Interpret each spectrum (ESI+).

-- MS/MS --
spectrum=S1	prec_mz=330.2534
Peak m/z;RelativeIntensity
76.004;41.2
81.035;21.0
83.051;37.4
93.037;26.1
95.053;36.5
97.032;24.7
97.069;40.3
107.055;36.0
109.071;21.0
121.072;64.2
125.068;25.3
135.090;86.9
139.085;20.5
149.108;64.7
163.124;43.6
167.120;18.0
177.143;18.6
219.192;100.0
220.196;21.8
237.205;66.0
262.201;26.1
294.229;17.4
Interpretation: Precursor loses 2 H2O to 294.229. No confident formula. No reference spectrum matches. Elutes at 5.5 min.

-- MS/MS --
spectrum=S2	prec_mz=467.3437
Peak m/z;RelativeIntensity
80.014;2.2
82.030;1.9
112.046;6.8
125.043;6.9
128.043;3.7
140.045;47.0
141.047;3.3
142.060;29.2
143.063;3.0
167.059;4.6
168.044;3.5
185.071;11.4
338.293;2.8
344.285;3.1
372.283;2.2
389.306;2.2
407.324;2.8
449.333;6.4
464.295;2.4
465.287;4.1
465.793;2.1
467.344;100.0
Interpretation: Low-mass fragments fit 142.060 C5H8N3O2+, 140.045 C5H6N3O2+. No confident formula. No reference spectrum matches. Elutes at 5.8 min.

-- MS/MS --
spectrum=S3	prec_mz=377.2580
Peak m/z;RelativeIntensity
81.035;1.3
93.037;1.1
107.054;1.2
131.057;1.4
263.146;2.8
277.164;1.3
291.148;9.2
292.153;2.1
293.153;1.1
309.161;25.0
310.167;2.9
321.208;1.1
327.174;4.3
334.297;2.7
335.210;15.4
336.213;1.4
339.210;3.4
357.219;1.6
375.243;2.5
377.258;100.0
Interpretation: Tentative composition C25H33N2O+. Elutes at 6.1 min.

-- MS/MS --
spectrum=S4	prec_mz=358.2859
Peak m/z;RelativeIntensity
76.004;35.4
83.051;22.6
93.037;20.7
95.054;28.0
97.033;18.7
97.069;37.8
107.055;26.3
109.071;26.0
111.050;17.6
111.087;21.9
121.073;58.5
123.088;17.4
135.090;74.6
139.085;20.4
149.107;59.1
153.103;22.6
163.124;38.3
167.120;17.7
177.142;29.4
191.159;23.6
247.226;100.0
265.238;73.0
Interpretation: Low-mass fragments fit 153.103 C8H13N2O+. No confident formula. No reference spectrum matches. Elutes at 6.1 min.

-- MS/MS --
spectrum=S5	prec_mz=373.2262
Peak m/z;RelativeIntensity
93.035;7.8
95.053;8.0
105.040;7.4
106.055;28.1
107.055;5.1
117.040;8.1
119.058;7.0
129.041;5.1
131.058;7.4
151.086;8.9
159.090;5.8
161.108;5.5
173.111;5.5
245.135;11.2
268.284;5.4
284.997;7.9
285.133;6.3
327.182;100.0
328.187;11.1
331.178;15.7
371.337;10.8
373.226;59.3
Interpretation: Precursor loses C3H6 to 331.178, C2H6O to 327.182. No confident formula. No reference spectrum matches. Elutes at 6.1 min.

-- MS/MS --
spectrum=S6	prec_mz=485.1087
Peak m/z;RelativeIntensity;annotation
207.014;0.7;C6H7O8+
209.011;0.5;
223.046;1.9;C7H11O8+
224.046;1.1;
225.033;1.9;
226.026;1.1;
227.023;2.2;
228.024;0.6;
251.027;7.0;
252.023;3.5;
253.018;0.8;
260.033;1.2;
261.025;2.0;C9H9O9+
262.022;0.7;
282.039;0.5;
283.035;1.1;
299.050;1.6;C14H12NaO6+ loss of C8H10O5
300.050;1.5;
301.048;3.0;
302.048;1.1;
357.060;0.7;
485.109;100.0;precursor
Interpretation: Tentative composition C22H22NaO11+. This scan alone may not settle the call. Elutes at 6.4 min.

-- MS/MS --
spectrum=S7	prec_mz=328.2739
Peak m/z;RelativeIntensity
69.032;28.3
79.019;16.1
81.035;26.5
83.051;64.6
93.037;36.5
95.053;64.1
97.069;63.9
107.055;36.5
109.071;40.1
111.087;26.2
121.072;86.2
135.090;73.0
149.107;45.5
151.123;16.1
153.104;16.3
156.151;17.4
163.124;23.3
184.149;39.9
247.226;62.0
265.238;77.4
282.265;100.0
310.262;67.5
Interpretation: Precursor loses H2O to 310.262, CH2O2 to 282.265. Low-mass fragments fit 151.123 C9H15N2+. Formula candidates: C16H34N5O2+ (score 0.48, explains 52%). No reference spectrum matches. Elutes at 5.4 min.

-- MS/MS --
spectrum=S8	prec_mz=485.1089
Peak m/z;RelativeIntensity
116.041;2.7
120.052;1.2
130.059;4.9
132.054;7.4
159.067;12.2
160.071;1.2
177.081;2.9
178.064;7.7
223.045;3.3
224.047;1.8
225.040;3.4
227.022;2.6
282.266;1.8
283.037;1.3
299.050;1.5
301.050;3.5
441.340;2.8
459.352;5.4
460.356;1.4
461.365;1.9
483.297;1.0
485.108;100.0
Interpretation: Tentative composition C22H22NaO11+. This scan alone may not settle the call. Elutes at 6.5 min.

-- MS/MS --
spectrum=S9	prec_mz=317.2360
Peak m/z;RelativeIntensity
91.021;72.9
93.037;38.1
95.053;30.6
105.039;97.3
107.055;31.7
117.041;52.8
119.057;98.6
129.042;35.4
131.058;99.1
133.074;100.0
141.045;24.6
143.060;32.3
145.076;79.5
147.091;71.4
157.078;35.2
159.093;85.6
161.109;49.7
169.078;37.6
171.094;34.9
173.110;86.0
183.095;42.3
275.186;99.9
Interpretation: Precursor loses C3H6 to 275.186. No confident formula. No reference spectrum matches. Elutes at 6.1 min.

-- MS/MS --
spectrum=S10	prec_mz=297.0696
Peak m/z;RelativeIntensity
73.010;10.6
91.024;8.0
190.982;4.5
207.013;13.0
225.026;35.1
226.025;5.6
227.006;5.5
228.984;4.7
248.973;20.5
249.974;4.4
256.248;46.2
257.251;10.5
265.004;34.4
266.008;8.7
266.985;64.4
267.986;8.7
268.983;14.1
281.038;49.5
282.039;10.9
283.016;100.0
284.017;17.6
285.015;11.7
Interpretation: Likely metal adduct ion. Elutes at 6.5 min.

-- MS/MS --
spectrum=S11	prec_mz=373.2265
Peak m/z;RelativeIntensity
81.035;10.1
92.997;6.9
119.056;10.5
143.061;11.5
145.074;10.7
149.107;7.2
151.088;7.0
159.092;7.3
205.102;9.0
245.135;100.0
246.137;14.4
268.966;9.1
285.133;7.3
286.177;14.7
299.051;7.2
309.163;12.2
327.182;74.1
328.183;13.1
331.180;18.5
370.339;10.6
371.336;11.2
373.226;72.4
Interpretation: Precursor loses C2H6O to 327.182. No confident formula. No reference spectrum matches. Elutes at 6.1 min.

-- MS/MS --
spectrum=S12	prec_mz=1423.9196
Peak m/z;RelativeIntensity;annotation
125.069;0.7;
183.116;0.9;C14H15+
191.122;0.7;
223.152;4.5;C6H19N6O3+
224.158;0.8;
263.186;3.0;
267.218;0.7;C14H27N4O+
289.202;0.8;
307.215;0.9;
321.234;0.7;
351.277;1.0;
373.264;1.2;
405.293;1.0;
423.310;0.6;
473.357;0.7;
627.425;0.8;
628.430;1.0;
645.438;1.0;
659.447;0.9;
677.460;0.8;
709.455;1.0;
1423.917;100.0;precursor
Interpretation: Tentative composition C75H119N14O13+. This scan alone may not settle the call. Elutes at 6.3 min.

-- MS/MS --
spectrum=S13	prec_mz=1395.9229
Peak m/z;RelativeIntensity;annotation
223.152;1.0;C10H23O5+
263.186;0.7;C13H27O5+
709.452;1.3;
1395.922;100.0;precursor
Interpretation: Tentative composition C74H132NaO22+. Elutes at 6.6 min.
Candidates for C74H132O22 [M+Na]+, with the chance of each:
- Symplocolide A, COC1CC(O)CC(=O)OC(C(C)C(O)C(C)CCC2CC(OC)CC(C)O2)C(C)C(O)CC(O)C(C)C(OC)CC2CC=CC(CC(OC)CC(O)CC(=O)OC(C(C)C(O)C(C)CCC3CC(OC)CC(C)O3)C(C)C(O)CC(O)C(C)C(OC)CC3CC=CC(C1)O3)O2 47%
- not listed 53%

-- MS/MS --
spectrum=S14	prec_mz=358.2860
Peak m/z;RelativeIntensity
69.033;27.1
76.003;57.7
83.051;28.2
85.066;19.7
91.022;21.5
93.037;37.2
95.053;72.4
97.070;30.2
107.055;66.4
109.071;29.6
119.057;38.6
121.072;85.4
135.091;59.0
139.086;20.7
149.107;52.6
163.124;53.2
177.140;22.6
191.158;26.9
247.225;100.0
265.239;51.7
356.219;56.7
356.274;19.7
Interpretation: Low-mass fragments fit 85.066 C5H9O+. No confident formula. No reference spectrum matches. Elutes at 6.2 min.

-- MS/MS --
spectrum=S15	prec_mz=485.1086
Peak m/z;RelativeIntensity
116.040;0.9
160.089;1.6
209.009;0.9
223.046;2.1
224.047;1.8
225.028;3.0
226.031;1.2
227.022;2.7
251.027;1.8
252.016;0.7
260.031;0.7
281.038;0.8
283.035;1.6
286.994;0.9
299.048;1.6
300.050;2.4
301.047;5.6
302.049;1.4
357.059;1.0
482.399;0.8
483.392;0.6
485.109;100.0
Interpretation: Tentative composition C22H22NaO11+. This scan alone may not settle the call. Elutes at 6.4 min.

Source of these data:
Organism or sample type: Rivulariaceae (cyanobacteria)
MS platform: maXis
Extract: crude extract
Method: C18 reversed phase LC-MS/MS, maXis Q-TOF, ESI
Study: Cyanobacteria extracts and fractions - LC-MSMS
